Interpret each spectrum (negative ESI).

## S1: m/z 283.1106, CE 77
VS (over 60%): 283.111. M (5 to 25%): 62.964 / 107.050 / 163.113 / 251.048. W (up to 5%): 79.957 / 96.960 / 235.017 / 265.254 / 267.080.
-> Fragments with one fitting formula: 163.113 C11H15O-, 107.050 C7H7O-. The spectrum may be mixed. RT = 0.6 min

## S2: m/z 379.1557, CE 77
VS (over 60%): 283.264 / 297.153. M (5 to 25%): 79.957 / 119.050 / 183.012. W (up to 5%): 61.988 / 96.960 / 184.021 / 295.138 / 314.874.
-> Tentative composition C18H28NaO5S-. This ion alone may not settle the call. The spectrum may be mixed. RT = 0.6 min.
Peak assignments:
- m/z 96.960 HO4S-
- m/z 119.050 C8H7O-
- m/z 183.012 C8H7O3S- loss of C10H21NaO2
- m/z 297.153 C16H25O3S- loss of C2H3NaO2

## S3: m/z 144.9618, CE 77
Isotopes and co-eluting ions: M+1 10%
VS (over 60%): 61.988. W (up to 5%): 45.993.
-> The ion is C6H3Cl2-. May be an in-source fragment. Much of the strong signal is not assigned to this ion. RT = 1.0 min

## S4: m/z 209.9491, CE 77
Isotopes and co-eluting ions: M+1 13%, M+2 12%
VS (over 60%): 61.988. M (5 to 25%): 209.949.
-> Likely inorganic or metal-containing ion. This scan alone may not settle the call. RT = 0.8 min

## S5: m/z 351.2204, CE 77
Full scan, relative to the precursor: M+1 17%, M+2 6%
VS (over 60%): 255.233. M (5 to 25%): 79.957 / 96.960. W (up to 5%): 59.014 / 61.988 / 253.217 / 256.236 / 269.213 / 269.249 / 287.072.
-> Ranked ion formulas (unconfirmed): C17H35O5S- 0.57. If right, neutral C17H36O5S, [M-H]-. Assuming C17H35O5S-: fragments: 255.233 C16H31O2-, 96.960 HO4S-. RT = 0.8 min

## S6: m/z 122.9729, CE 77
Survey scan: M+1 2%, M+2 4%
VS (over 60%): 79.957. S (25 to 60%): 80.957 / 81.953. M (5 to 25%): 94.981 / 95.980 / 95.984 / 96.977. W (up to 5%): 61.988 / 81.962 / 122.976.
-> Likely inorganic or metal-containing ion. RT = 1.3 min

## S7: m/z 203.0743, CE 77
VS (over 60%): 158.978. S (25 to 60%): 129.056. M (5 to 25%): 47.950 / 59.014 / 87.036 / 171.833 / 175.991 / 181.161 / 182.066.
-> Fragments with one fitting formula: 129.056 C6H9O3-, 59.014 C2H3O2-. The spectrum may be mixed. RT = 1.0 min

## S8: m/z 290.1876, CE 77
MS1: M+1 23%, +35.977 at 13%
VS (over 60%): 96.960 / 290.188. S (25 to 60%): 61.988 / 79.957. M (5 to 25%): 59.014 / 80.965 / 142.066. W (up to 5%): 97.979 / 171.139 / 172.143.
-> Fragments with one fitting formula: 142.066 C10H8N-, 59.014 C2H3O2-. RT = 0.7 min

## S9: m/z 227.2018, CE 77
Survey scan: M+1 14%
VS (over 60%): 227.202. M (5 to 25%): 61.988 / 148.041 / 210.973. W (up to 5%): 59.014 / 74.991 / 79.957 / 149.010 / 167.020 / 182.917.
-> The ion is C14H27O2-. RT = 0.7 min

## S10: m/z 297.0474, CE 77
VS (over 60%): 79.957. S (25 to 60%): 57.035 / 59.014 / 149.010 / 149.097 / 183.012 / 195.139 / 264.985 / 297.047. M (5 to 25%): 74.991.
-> Ranked ion formulas (unconfirmed): C10H17O6S2- 0.76. Assuming C10H17O6S2-: peaks explained: 183.012 C8H7O3S-, 149.097 C10H13O-, 74.991 C2H3OS-, 59.014 C2H3O2-, 57.035 C3H5O-. RT = 0.7 min

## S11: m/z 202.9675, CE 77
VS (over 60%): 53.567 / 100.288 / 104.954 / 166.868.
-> The ion is C8H5Cl2O2-. This scan alone may not settle the call. Much of the strong signal is not assigned to this ion. The spectrum may be mixed. RT = 1.2 min

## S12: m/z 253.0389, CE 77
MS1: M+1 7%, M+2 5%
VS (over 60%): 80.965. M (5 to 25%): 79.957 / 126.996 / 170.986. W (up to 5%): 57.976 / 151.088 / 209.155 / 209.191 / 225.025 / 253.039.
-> Likely formula C8H14O7S ([M-H]-, ion C8H13O7S-). RT = 0.6 min.
Peak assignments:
- m/z 80.965 HO3S- loss of C8H12O4
- m/z 253.039 precursor
Candidates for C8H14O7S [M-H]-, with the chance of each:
- 1,4-diethoxy-1,4-dioxobutane-2-sulfonic acid, CCOC(=O)CC(C(=O)OCC)S(=O)(=O)O: 0.14
- something else: 0.86

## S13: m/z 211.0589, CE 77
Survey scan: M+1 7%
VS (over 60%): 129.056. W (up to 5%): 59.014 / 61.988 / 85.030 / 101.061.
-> Tentative composition C10H11O5-. RT = 0.9 min.
Peak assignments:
- m/z 129.056 C6H9O3- loss of C4H2O2

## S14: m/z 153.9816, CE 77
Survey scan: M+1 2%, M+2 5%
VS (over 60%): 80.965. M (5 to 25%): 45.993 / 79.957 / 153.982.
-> Likely 2-nitroethanesulfonic acid, O=[N+]([O-])CCS(=O)(=O)O (C2H5NO5S, [M-H]-). Class: Organic sulfonic acids and derivatives. RT = 0.8 min.
Peak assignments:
- m/z 80.965 HO3S- loss of C2H3NO2
- m/z 153.982 precursor
Candidates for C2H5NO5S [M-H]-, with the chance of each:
- 2-nitroethanesulfonic acid, O=[N+]([O-])CCS(=O)(=O)O: 0.80
- something else: 0.20

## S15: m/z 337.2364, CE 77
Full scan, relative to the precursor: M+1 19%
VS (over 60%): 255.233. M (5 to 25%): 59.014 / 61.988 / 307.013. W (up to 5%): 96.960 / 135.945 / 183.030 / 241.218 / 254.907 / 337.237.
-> Tentative composition C18H34NaO4-. This ion alone may not settle the call. RT = 0.9 min.
Peak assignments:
- m/z 59.014 C2H3O2-
- m/z 241.218 C15H29O2- loss of C3H5NaO2
- m/z 255.233 C16H31O2- loss of C2H3NaO2
- m/z 337.237 precursor

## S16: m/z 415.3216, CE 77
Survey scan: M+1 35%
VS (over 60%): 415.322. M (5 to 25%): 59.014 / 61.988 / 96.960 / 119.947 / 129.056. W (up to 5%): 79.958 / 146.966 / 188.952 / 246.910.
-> Fragments with one fitting formula: 129.056 C6H9O3-, 59.014 C2H3O2-. RT = 1.0 min

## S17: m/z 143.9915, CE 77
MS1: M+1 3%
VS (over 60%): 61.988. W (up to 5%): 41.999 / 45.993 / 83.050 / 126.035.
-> Reads as salt cluster ion (C2H3NO5Na-). This scan alone may not settle the call. RT = 0.8 min

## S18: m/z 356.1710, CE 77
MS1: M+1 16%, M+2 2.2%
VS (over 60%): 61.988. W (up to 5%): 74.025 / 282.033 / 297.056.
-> The ion is C17H26NO7-. This scan alone may not settle the call. RT = 0.8 min

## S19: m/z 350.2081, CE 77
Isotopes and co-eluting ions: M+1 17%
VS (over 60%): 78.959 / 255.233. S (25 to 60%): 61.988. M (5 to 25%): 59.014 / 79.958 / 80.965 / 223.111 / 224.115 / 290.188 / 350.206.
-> Mass differences fit C2H4O2 to 290.188. Fragments with one fitting formula: 59.014 C2H3O2-. RT = 0.7 min

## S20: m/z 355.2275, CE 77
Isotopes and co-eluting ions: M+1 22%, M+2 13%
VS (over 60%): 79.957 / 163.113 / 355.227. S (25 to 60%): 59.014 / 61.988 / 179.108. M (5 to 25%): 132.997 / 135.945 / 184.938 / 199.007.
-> The ion is C23H31O3-. RT = 0.7 min

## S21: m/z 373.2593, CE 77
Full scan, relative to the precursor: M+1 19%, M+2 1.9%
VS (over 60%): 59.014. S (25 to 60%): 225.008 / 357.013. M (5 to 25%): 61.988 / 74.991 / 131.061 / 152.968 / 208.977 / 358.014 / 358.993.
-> Fragments with one fitting formula: 131.061 C8H7N2-, 59.014 C2H3O2-. RT = 0.7 min

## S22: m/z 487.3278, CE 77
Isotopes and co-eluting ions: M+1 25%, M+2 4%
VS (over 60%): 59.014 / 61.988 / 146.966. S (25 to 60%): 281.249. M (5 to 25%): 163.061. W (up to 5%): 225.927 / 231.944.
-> Tentative composition C26H47O8-. Much of the strong signal is not assigned to this ion. RT = 0.7 min

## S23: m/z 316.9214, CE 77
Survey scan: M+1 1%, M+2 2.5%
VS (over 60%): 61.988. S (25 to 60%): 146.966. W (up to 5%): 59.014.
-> Reads as salt cluster ion (N4O12Na3-). RT = 0.8 min

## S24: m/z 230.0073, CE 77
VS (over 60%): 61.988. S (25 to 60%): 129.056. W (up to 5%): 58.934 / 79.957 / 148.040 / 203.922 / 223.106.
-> Ranked ion formulas (unconfirmed): C4H9NO8P- 0.31. RT = 1.0 min

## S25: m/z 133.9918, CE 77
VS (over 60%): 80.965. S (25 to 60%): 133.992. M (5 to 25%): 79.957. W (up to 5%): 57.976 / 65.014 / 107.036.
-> Likely 2-cyanoethanesulfonic acid, N#CCCS(=O)(=O)O (C3H5NO3S, [M-H]-). Class: Organic sulfonic acids and derivatives. RT = 0.9 min.
Peak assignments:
- m/z 80.965 HO3S- loss of C3H3N
- m/z 133.992 precursor
Candidates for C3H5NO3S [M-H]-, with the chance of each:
- 2-cyanoethanesulfonic acid, N#CCCS(=O)(=O)O: 0.78
- something else: 0.22

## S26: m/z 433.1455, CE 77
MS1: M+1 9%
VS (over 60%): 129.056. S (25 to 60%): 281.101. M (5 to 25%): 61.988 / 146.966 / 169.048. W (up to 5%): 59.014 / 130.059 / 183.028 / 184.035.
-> Fragments with one fitting formula: 129.056 C6H9O3-. RT = 0.9 min

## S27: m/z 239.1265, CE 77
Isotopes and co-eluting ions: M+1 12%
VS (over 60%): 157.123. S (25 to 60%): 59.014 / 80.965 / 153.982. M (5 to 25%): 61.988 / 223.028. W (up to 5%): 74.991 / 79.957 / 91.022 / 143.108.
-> Tentative composition C11H20NaO4-. This ion alone may not settle the call. RT = 0.8 min.
Peak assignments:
- m/z 59.014 C2H3O2- loss of C9H17NaO2
- m/z 143.108 C8H15O2- loss of C3H5NaO2
- m/z 157.123 C9H17O2- loss of C2H3NaO2

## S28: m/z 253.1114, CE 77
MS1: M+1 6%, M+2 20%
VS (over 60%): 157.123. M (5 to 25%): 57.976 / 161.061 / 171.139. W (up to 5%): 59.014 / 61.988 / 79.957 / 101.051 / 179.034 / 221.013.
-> Ranked ion formulas (unconfirmed): C10H21O5S- 0.59. If right, neutral C10H22O5S, [M-H]-. Assuming C10H21O5S-: peaks explained: 171.139 C10H19O2-, 157.123 C9H17O2-, 59.014 C2H3O2-. RT = 0.8 min

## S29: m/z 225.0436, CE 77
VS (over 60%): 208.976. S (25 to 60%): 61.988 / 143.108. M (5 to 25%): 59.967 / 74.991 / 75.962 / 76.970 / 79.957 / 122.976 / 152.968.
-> Unassigned. The spectrum may be mixed. RT = 1.0 min

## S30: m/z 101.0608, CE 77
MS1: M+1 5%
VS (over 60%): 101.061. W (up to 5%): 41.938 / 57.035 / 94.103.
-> Likely formula C5H10O2 ([M-H]-, ion C5H9O2-). RT = 0.9 min

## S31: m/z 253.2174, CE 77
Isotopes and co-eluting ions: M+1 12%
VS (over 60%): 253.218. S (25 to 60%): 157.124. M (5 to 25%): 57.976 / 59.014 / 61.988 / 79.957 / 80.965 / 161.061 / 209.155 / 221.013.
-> The ion is C16H29O2-. RT = 0.9 min

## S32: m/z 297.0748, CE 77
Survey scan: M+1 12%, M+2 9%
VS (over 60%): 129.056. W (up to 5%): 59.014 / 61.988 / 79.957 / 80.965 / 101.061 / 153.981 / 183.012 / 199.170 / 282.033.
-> Ranked ion formulas (unconfirmed): C10H18O8P- 0.89. Fragments with one fitting formula: 129.056 C6H9O3-. RT = 0.9 min

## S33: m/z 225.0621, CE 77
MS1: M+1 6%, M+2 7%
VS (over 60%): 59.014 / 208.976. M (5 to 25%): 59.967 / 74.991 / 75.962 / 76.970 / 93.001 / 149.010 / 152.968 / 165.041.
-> Mass differences fit C2H4O2 to 165.041. Fragments with one fitting formula: 59.014 C2H3O2-. RT = 0.7 min

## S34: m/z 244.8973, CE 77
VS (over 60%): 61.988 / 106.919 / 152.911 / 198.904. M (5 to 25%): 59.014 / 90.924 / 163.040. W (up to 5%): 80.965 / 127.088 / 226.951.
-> Likely inorganic or metal-containing ion. RT = 0.8 min

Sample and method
Organism or sample type: Mus musculus
Instrument: Thermo orbitrap exploris 240
Treatment: unlabeled BCAA
Genotype: control (empty vector)
Material: differentiated brown adipocytes
Run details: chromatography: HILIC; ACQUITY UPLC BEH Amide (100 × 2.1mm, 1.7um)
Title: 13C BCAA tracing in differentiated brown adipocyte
